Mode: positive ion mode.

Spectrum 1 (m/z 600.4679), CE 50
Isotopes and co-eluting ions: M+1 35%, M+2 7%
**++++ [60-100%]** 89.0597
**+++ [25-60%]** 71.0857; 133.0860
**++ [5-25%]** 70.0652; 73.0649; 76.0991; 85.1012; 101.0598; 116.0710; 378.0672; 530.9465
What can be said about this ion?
[M+NH4]+ of C30H62O10; probably Polidocanol, CCCCCCCCCCCCOCCOCCOCCOCCOCCOCCOCCOCCOCCO or a near isomer. Class: Organooxygen compounds. Eluted at 43 s.
Peaks:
  133.0860 C6H13O3+
  101.0598 C5H9O2+
  89.0597 C4H9O2+
  85.1012 C6H13+
  73.0649 C4H9O+
  71.0857 C5H11+
Candidates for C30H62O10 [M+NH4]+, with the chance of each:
  0.74 Polidocanol, CCCCCCCCCCCCOCCOCCOCCOCCOCCOCCOCCOCCOCCO
  0.26 something else

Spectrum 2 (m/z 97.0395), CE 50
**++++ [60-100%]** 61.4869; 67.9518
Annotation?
Tentative composition C4H5N2O+. Another ion of the same compound would help confirm this. The spectrum may be mixed. Eluted at 38 s.

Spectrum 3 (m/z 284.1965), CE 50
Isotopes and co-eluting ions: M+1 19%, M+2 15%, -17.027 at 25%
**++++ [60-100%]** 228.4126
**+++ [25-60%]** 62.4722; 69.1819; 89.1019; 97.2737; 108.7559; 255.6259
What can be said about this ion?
Tentative composition C14H26N3O3+. Another ion of the same compound would help confirm this. Much of the strong signal is not assigned to this ion. Eluted at 17 s.

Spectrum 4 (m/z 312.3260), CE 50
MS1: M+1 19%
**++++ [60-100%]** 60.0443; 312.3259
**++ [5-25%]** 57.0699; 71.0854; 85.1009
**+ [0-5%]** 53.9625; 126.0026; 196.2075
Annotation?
Tentatively N-octadecylacetamide, CCCCCCCCCCCCCCCCCCNC(C)=O or a related isomer (C20H41NO, [M+H]+). Eluted at 43 s.
Peaks:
  312.3259 precursor
  85.1009 C6H13+
  71.0854 C5H11+
  60.0443 C2H6NO+
  57.0699 C4H9+
Candidates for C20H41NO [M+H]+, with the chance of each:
  0.68 N-octadecylacetamide, CCCCCCCCCCCCCCCCCCNC(C)=O
  0.32 something else

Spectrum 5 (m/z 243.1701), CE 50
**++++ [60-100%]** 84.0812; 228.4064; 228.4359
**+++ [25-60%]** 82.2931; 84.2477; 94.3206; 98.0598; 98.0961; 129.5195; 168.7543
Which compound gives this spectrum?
Tentative composition C12H23N2O3+. Much of the strong signal is not assigned to this ion. The spectrum may be mixed. Eluted at 16 s.

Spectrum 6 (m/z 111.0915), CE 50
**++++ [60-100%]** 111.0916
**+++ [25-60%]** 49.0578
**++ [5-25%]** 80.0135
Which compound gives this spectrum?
The ion is C6H11N2+. A better scan would help confirm this. The spectrum may be mixed. Eluted at 16 s.

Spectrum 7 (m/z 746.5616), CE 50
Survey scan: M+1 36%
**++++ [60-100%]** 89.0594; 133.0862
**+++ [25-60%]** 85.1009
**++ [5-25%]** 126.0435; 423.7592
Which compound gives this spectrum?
C37H80NO13+; most likely C37H76O13 as [M+NH4]+. No structure assigned. Eluted at 44 s.
Peaks:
  133.0862 C6H13O3+
  89.0594 C4H9O2+
  85.1009 C6H13+
Candidates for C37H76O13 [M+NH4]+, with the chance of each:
  0.18 CCCCCCCCCCCCCOCCOCCOCCOCCOCCOCCOCCOCCOCCOCCOCCOCCO
  0.82 something else

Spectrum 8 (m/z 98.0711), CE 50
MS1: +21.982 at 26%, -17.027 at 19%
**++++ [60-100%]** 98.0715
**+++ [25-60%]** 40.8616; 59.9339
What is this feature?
The ion is C4H8N3+. A better scan would help confirm this. Eluted at 29 s.

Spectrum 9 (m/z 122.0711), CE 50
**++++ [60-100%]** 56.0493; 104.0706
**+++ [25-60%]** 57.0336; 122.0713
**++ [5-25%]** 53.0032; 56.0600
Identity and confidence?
No formula scored well. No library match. The spectrum may be mixed. Eluted at 22 s.

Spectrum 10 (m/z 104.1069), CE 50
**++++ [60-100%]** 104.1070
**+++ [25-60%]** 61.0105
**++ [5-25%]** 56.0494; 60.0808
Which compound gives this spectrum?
The ion is C5H14NO+. Class: Organonitrogen compounds. The spectrum may be mixed. Eluted at 21 s.
Peaks:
  104.1070 precursor
  60.0808 C3H10N+
  56.0494 C3H6N+

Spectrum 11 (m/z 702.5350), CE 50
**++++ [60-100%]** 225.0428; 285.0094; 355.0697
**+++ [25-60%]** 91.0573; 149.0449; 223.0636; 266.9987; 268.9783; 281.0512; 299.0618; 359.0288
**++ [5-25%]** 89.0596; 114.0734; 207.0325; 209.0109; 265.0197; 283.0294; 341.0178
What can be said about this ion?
No formula scored well. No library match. The spectrum may be mixed. Eluted at 43 s.

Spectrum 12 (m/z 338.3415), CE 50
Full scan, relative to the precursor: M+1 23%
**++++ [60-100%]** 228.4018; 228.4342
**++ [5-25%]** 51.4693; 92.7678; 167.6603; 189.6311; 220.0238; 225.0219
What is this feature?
The ion is C22H44NO+. A better scan would help confirm this. Much of the strong signal is not assigned to this ion. Eluted at 37 s.

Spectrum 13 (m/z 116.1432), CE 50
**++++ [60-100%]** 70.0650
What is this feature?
Tentative composition C7H18N+. Much of the strong signal is not assigned to this ion. The spectrum may be mixed. Eluted at 28 s.

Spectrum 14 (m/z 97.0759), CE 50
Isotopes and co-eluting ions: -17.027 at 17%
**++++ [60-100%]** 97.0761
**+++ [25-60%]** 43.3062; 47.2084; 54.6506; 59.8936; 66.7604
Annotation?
The ion is C5H9N2+. Another ion of the same compound would help confirm this. Eluted at 18 s.

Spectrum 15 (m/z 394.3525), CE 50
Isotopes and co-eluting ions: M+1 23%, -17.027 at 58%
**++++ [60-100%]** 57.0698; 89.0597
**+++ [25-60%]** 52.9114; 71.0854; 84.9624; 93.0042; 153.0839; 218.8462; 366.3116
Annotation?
C21H48NO5+; most likely C21H44O5 as [M+NH4]+. No structure assigned. Class: Organooxygen compounds. Another ion of the same compound would help confirm this. Eluted at 44 s.
Peaks:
  71.0854 C5H11+
  57.0698 C4H9+

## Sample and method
Instrument: Thermo Orbitrap Exploris 240
Run type: blank
Run details: material: Bacterial cells
Study: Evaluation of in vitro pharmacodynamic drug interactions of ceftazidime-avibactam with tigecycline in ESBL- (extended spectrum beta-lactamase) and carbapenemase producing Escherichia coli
